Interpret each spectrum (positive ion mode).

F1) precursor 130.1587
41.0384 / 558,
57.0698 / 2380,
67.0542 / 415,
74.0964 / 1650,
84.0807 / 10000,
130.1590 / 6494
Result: Best ion formula, uncertain: C8H20N+. The spectrum may be mixed. Retention time: 12.2 min. Energy setting: 50.

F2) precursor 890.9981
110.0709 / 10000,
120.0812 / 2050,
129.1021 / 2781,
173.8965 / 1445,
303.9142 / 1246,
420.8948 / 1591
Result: By mass alone: 129.1021 C6H13N2O+, 110.0709 C5H8N3+. Commonly read as 110.0709 (histidine immonium), though other structures fit. Retention time: 11.0 min. Energy setting: 50.

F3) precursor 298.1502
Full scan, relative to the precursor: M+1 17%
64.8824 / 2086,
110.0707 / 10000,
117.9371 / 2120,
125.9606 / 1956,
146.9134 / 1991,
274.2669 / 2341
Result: The ion is C12H20N5O4+. A better scan would help confirm this. Some main peaks are unassigned, so the spectrum may be mixed. Retention time: 12.4 min. Energy setting: 50.

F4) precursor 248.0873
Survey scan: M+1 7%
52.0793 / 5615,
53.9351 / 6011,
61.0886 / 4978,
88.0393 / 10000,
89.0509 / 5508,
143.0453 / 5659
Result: Best ion formula, uncertain: C8H14N3O6+. Some main peaks are unassigned, so the spectrum may be mixed. Retention time: 13.2 min. Energy setting: 50.

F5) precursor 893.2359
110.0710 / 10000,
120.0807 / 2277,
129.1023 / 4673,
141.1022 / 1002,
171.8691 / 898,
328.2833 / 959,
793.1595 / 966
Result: By mass alone: 141.1022 C7H13N2O+, 129.1023 C6H13N2O+, 120.0807 C8H10N+, 110.0710 C5H8N3+. Commonly read as 120.0807 (phenylalanine immonium), 110.0710 (histidine immonium), though other structures fit. The spectrum may be mixed. Retention time: 13.4 min. Energy setting: 50.

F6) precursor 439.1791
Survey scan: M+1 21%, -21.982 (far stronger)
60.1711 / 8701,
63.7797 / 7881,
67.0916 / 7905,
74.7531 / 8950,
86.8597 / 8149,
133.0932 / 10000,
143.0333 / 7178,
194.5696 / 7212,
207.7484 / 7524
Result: The ion is C17H28N4NaO8+. Another ion of the same compound would help confirm this. Some main peaks are unassigned, so the spectrum may be mixed. Retention time: 11.1 min. Energy setting: 50.

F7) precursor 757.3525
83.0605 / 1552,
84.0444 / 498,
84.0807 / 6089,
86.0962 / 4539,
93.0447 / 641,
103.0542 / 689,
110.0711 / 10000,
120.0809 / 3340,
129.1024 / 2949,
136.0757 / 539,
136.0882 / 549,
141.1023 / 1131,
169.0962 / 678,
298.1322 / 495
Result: By mass alone: 141.1023 C7H13N2O+, 136.0757 C8H10NO+, 129.1024 C6H13N2O+, 120.0809 C8H10N+, 110.0711 C5H8N3+, 103.0542 C8H7+, 93.0447 C5H5N2+, 86.0962 C5H12N+, 84.0807 C5H10N+, 83.0605 C4H7N2+. Commonly read as 120.0809 (phenylalanine immonium), 110.0711 (histidine immonium), 86.0962 (leucine or isoleucine immonium), though other structures fit. The spectrum may be mixed. Retention time: 13.6 min. Energy setting: 50.

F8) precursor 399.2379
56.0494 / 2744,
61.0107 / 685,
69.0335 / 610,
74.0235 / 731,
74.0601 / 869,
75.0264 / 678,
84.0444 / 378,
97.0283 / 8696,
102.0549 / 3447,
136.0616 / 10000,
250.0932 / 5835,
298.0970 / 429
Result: By mass alone: 136.0616 C5H6N5+, 102.0549 C4H8NO2+, 97.0283 C5H5O2+, 74.0601 C3H8NO+, 74.0235 C2H4NO2+, 69.0335 C4H5O+, 56.0494 C3H6N+. Commonly read as 136.0616 (protonated adenine), though other structures fit. The spectrum may be mixed. Retention time: 13.0 min. Energy setting: 50.

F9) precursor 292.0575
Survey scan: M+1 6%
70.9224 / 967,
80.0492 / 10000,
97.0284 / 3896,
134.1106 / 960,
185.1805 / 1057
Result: Best ion formula, uncertain: C10H15NO7P+. Retention time: 12.3 min. Energy setting: 50.
Fragment ions: 97.0284: C5H5O2+; 80.0492: C5H6N+
Chance of each structure for C10H15NO7P [M]+: 0.10 O=P(O)(O)OCC1OC([n+]2ccccc2)C(O)C1O; 0.90 something else

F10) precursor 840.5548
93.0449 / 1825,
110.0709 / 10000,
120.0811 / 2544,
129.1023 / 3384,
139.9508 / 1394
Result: By mass alone: 129.1023 C6H13N2O+, 120.0811 C8H10N+, 110.0709 C5H8N3+, 93.0449 C5H5N2+. Commonly read as 120.0811 (phenylalanine immonium), 110.0709 (histidine immonium), though other structures fit. The spectrum may be mixed. Retention time: 12.7 min. Energy setting: 50.

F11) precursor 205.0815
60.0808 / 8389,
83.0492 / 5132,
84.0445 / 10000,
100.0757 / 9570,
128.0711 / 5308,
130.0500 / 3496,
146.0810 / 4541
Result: Best ion formula, uncertain: C7H13N2O5+. The spectrum may be mixed. Retention time: 12.4 min. Energy setting: 50.
Fragment ions: 146.0810: C6H12NO3+ (CHNO2 lost); 130.0500: C5H8NO3+ (C2H5NO2 lost); 128.0711: C6H10NO2+ (CH3NO3 lost); 100.0757: C5H10NO+; 84.0445: C4H6NO+; 83.0492: C5H7O+; 60.0808: C3H10N+
Chance of each structure for C7H12N2O5 [M+H]+: 0.46 glycyl-glutamate, NCC(=O)NC(CCC(=O)O)C(=O)O; 0.54 something else

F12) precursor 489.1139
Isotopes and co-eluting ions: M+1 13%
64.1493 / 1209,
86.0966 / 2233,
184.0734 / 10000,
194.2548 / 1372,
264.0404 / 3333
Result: The ion is C14H27N4O11P2+. Retention time: 13.5 min. Energy setting: 50.
Fragment ions: 184.0734: C5H15NO4P+; 86.0966: C5H12N+

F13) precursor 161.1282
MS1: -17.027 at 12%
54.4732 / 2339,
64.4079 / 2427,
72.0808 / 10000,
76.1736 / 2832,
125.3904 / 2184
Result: The ion is C7H17N2O2+. A better scan would help confirm this. Retention time: 13.4 min. Energy setting: 50.
Fragment ions: 72.0808: C4H10N+ (C3H7NO2 lost)

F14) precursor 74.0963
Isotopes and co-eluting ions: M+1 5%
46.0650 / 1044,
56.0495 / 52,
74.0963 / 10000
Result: The ion is C4H12N+. Retention time: 12.3 min. Energy setting: 50.
Fragment ions: 74.0963: C4H12N+ (precursor); 46.0650: C2H8N+ (C2H4 lost)

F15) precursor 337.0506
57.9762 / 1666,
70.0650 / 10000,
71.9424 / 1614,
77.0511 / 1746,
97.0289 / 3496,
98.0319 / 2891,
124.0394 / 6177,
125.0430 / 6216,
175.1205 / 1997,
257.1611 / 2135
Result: Likely nicotinate mononucleotide, O=C([O-])c1ccc[n+](C2OC(COP(=O)(O)O)C(O)C2O)c1 (C11H14NO9P, [M+H]+). The selected precursor is its M+1 isotope peak. The spectrum may be mixed. Retention time: 13.5 min. Energy setting: 50.

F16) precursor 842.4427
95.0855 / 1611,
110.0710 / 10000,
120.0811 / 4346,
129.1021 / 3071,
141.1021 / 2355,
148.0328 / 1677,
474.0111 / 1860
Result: By mass alone: 141.1021 C7H13N2O+, 129.1021 C6H13N2O+, 120.0811 C8H10N+, 110.0710 C5H8N3+, 95.0855 C7H11+. Commonly read as 120.0811 (phenylalanine immonium), 110.0710 (histidine immonium), though other structures fit. The spectrum may be mixed. Retention time: 13.5 min. Energy setting: 50.

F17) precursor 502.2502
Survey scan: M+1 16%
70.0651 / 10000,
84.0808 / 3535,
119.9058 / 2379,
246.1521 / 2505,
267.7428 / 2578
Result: By mass alone: 84.0808 C5H10N+, 70.0651 C4H8N+. Commonly read as 84.0808 (lysine or pipecolate immonium), 70.0651 (proline immonium), though other structures fit. Retention time: 13.5 min. Energy setting: 50.

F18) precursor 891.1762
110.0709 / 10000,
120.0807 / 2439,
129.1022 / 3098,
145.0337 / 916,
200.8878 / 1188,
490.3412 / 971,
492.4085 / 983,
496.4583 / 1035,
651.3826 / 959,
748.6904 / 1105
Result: By mass alone: 129.1022 C6H13N2O+, 120.0807 C8H10N+, 110.0709 C5H8N3+. Commonly read as 120.0807 (phenylalanine immonium), 110.0709 (histidine immonium), though other structures fit. Retention time: 11.4 min. Energy setting: 50.

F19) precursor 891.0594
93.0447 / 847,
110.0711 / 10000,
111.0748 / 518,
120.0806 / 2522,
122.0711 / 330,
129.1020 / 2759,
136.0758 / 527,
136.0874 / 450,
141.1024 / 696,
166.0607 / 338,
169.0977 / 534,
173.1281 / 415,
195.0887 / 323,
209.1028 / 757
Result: By mass alone: 141.1024 C7H13N2O+, 136.0758 C8H10NO+, 129.1020 C6H13N2O+, 120.0806 C8H10N+, 110.0711 C5H8N3+, 93.0447 C5H5N2+. Commonly read as 120.0806 (phenylalanine immonium), 110.0711 (histidine immonium), though other structures fit. The spectrum may be mixed. Retention time: 13.1 min. Energy setting: 50.

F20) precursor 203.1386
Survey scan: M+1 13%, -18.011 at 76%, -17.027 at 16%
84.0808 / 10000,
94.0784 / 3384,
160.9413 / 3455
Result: Best ion formula, uncertain: C9H19N2O3+. Retention time: 12.0 min. Energy setting: 50.
Fragment ions: 84.0808: C5H10N+

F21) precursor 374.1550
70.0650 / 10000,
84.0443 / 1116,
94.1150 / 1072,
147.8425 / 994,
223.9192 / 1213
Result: Likely formula C15H23N3O8 ([M+H]+, ion C15H24N3O8+). A better scan would help confirm this. The spectrum may be mixed. Retention time: 11.4 min. Energy setting: 50.
Fragment ions: 84.0443: C4H6NO+; 70.0650: C4H8N+

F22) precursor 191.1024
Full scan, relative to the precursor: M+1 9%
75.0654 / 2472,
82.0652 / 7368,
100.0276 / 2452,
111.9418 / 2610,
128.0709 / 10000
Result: Likely formula C7H14N2O4 ([M+H]+, ion C7H15N2O4+). Retention time: 13.7 min. Energy setting: 50.
Fragment ions: 128.0709: C6H10NO2+ (CH5NO2 lost); 82.0652: C5H8N+
Chance of each structure for C7H14N2O4 [M+H]+: 0.48 2,6-diaminopimelic acid, NC(CCCC(N)C(=O)O)C(=O)O; 0.52 something else

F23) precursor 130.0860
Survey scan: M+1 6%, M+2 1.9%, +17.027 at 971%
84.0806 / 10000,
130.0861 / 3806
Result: Likely formula C6H11NO2 ([M+H]+, ion C6H12NO2+). Retention time: 13.4 min. Energy setting: 50.
Fragment ions: 130.0861: C6H12NO2+ (precursor); 84.0806: C5H10N+ (CH2O2 lost)
Chance of each structure for C6H11NO2 [M+H]+: 0.34 Pipecolic acid, O=C(O)C1CCCCN1; 0.66 something else

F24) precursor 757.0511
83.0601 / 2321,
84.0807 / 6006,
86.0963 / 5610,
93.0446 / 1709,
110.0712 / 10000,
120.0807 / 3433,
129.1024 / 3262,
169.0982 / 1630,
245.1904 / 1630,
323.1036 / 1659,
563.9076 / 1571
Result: By mass alone: 129.1024 C6H13N2O+, 120.0807 C8H10N+, 110.0712 C5H8N3+, 93.0446 C5H5N2+, 86.0963 C5H12N+, 84.0807 C5H10N+, 83.0601 C4H7N2+. Commonly read as 120.0807 (phenylalanine immonium), 110.0712 (histidine immonium), 86.0963 (leucine or isoleucine immonium), though other structures fit. The spectrum may be mixed. Retention time: 12.9 min. Energy setting: 50.

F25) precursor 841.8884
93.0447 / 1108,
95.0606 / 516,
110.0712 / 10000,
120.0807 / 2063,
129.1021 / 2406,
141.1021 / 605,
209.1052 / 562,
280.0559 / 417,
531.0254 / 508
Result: By mass alone: 141.1021 C7H13N2O+, 129.1021 C6H13N2O+, 120.0807 C8H10N+, 110.0712 C5H8N3+, 95.0606 C5H7N2+, 93.0447 C5H5N2+. Commonly read as 120.0807 (phenylalanine immonium), 110.0712 (histidine immonium), though other structures fit. The spectrum may be mixed. Retention time: 12.9 min. Energy setting: 50.

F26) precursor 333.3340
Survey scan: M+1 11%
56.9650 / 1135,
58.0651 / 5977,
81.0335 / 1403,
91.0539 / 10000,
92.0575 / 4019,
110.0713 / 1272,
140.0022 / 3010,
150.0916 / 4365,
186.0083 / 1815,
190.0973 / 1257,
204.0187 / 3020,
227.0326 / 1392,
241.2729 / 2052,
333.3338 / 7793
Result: The ion is C23H42N+. The selected precursor is its M+1 isotope peak. Retention time: 11.0 min. Energy setting: 50.

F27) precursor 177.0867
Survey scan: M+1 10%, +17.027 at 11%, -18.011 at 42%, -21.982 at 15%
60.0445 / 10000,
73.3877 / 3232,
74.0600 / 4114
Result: Likely formula C6H12N2O4 ([M+H]+, ion C6H13N2O4+). Retention time: 11.0 min. Energy setting: 50.
Fragment ions: 74.0600: C3H8NO+; 60.0445: C2H6NO+

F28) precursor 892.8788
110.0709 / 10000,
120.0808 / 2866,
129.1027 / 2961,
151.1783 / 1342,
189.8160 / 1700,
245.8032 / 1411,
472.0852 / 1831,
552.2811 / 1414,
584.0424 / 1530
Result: By mass alone: 120.0808 C8H10N+, 110.0709 C5H8N3+. Commonly read as 120.0808 (phenylalanine immonium), 110.0709 (histidine immonium), though other structures fit. The spectrum may be mixed. Retention time: 12.8 min. Energy setting: 50.

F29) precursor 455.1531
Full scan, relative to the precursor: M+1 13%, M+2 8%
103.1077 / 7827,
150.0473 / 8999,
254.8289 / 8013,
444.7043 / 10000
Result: The ion is C17H28KN4O8+. Another ion of the same compound would help confirm this. Some main peaks are unassigned, so the spectrum may be mixed. Retention time: 11.0 min. Energy setting: 50.

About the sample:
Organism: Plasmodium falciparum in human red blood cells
Acquired on: Thermo Orbitrap Exploris 240
Material: red blood cells
Time: 8 h
Strain: PfD7-GFP
Treatment: vehicle (DMSO)
Health: infected
Sample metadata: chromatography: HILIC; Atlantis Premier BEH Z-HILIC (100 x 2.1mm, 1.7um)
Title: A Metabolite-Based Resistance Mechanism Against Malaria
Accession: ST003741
